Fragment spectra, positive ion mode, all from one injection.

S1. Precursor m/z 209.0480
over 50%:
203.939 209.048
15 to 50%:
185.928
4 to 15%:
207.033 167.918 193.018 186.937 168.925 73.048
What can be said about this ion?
Likely inorganic or metal-containing ion. Observed at 1.4 min.

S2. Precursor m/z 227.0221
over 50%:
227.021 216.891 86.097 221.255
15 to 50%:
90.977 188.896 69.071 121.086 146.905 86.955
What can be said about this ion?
Likely inorganic or metal-containing ion. Observed at 1.3 min.

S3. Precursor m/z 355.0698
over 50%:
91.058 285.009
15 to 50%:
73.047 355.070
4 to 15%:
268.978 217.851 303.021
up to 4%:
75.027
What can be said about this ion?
Likely siloxane background ion. Observed at 1.4 min.

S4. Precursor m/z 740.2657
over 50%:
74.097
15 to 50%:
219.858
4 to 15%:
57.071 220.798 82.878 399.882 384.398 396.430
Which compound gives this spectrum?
Small ions: 74.097 C4H12N+, 57.071 C4H9+. Observed at 1.4 min.

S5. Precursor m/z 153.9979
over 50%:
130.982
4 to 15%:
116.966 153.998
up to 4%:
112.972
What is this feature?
Likely inorganic or metal-containing ion. Observed at 1.3 min.

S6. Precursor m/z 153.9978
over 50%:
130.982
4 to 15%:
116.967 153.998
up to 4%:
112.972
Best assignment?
Likely inorganic or metal-containing ion. Observed at 1.4 min.

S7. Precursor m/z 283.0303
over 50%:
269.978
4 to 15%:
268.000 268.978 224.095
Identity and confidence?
Likely inorganic or metal-containing ion. This scan alone may not settle the call. Observed at 1.4 min.

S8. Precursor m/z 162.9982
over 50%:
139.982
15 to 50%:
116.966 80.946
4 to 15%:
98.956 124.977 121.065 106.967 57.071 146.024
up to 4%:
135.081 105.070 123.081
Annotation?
Likely inorganic or metal-containing ion. Observed at 1.4 min.

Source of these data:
Acquired on: Q Exactive HF
Study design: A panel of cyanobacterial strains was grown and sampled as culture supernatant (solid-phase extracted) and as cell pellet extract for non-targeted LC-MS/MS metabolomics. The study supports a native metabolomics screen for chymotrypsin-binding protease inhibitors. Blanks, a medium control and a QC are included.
This injection: run type: blank; method: C18 reverse phase, positive ESI, Q Exactive HF
Project: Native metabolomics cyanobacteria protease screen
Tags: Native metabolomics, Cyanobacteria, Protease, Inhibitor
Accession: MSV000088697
